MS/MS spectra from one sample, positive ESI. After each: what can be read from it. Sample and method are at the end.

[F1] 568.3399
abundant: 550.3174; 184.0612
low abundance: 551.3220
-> Tentative composition C30H51NO7P+. A better scan would help confirm this. Some main peaks are unassigned, so the spectrum may be mixed. Retention time: 386 s.

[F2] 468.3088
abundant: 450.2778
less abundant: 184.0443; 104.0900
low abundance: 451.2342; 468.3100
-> The ion is C22H47NO7P+. A better scan would help confirm this. Retention time: 382 s.

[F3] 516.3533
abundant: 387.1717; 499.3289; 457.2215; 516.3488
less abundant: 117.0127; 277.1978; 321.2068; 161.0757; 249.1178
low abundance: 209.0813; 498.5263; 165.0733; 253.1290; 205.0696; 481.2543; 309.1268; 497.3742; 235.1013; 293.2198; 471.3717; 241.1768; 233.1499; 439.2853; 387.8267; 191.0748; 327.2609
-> The ion is C27H50NO8+. A better scan would help confirm this. Some main peaks are unassigned, so the spectrum may be mixed. Retention time: 387 s.

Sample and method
Acquired on: LTQ Velos ETD
Study design: Plasma lipidomics (LC-MS/MS) of people in a rare undiagnosed disease network, their relatives and a reference population without known metabolic disease. The design supports comparing patient and family samples against reference individuals, with blanks and NIST plasma QCs monitoring data quality.
Run type: pooled QC
Method: LC-MS/MS lipidomics positive mode
Study: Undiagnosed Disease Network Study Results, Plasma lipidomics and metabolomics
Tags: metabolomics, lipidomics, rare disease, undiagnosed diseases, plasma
